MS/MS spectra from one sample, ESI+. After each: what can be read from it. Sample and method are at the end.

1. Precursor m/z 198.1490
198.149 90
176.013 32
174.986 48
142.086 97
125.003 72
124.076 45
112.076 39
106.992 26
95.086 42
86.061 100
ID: Tentative composition C11H20NO2+. Confidence 0.53. tR 5.0 min.
Assigned peaks: 86.061 C4H8NO+; 95.086 C7H11+; 112.076 C6H10NO+ (loss of C5H10O); 124.076 C7H10NO+ (loss of C4H10O); 142.086 C7H12NO2+ (loss of C4H8); 198.149 C11H20NO2+ (precursor)
Chance of each structure for C11H19NO2 [M+H]+: CC1(C)CC(N2CCCC2=O)CCO1 (in silico) (16%); not listed (84%)

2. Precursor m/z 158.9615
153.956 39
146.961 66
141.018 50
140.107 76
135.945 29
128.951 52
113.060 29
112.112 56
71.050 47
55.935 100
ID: Probably not a sample metabolite as such: iron adduct ion, FeC3H5NO3+. Confidence 0.97. tR 5.0 min.

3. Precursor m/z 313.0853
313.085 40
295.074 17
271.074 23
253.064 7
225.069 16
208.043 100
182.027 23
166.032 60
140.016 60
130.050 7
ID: Likely Acetaminophen mercapturate, CC(=O)Nc1ccc(O)c(SCC(NC(C)=O)C(=O)O)c1 (C13H16N2O5S, [M+H]+). Confidence 0.75. tR 5.0 min.
Assigned peaks: 130.050 C5H8NO3+ (piece *CC(NC(C)=O)C(=O)O); 140.016 C6H6NOS+; 166.032 C8H8NOS+; 182.027 C8H8NO2S+ (piece *Sc1cc(NC(C)=O)ccc1O); 208.043 C10H10NO2S+; 225.069 C10H13N2O2S+ (loss of C3H4O3); 313.085 C13H17N2O5S+ (precursor)
Chance of each structure for C13H16N2O5S [M+H]+: Acetaminophen mercapturate, CC(=O)Nc1ccc(O)c(SCC(NC(C)=O)C(=O)O)c1 (75%); not listed (25%)

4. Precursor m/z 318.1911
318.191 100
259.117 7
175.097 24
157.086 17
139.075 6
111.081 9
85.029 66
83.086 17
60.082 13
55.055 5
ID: Tentatively the lipid CAR 8:1;O2 (C15H27NO6, [M+H]+). Confidence 0.69. tR 5.0 min.
Assigned peaks: 55.055 C4H7+; 60.082 C3H10N+; 83.086 C6H11+; 85.029 C4H5O2+; 111.081 C7H11O+; 139.075 C8H11O2+; 157.086 C8H13O3+; 175.097 C8H15O4+; 318.191 C15H28NO6+ (precursor)

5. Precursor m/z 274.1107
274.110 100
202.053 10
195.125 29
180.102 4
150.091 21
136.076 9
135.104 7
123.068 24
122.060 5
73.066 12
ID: C12H20NO4S+; most likely C12H19NO4S as [M+H]+. No structure assigned. Confidence 0.77. tR 5.0 min.
Assigned peaks: 73.066 C4H9O+; 122.060 C7H8NO+; 123.068 C7H9NO+•; 135.104 C9H13N+•; 136.076 C8H10NO+; 150.091 C9H12NO+; 180.102 C10H14NO2+ (loss of C2H6O2S); 195.125 C11H17NO2+•; 274.110 C12H20NO4S+ (precursor)
Chance of each structure for C12H19NO4S [M+H]+: COCCCOc1ccnc(CS(C)(=O)=O)c1C (48%); not listed (52%)

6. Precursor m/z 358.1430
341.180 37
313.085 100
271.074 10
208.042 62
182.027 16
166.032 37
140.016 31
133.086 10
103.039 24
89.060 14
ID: C15H24N3O5S+; most likely C15H20N2O5S as [M+NH4]+. No structure assigned. Confidence 0.97. tR 5.0 min.
Assigned peaks: 89.060 C4H9O2+; 103.039 C4H7O3+; 133.086 C6H13O3+; 140.016 C6H6NOS+; 166.032 C8H8NOS+; 182.027 C8H8NO2S+; 208.042 C10H10NO2S+

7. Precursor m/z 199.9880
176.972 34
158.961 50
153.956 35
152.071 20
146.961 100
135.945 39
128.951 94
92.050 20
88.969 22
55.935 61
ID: Reads as inorganic or metal-containing ion. Confidence 0.80. tR 5.1 min.

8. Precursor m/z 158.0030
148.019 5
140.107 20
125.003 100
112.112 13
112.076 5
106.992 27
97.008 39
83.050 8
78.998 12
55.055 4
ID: No confident match or formula. tR 5.1 min.

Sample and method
Species: Homo sapiens
Study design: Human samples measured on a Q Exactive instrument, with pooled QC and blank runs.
Method: Q Exactive
Study: data grenoble-08-06-2020-blabla
Tags: chu
Repository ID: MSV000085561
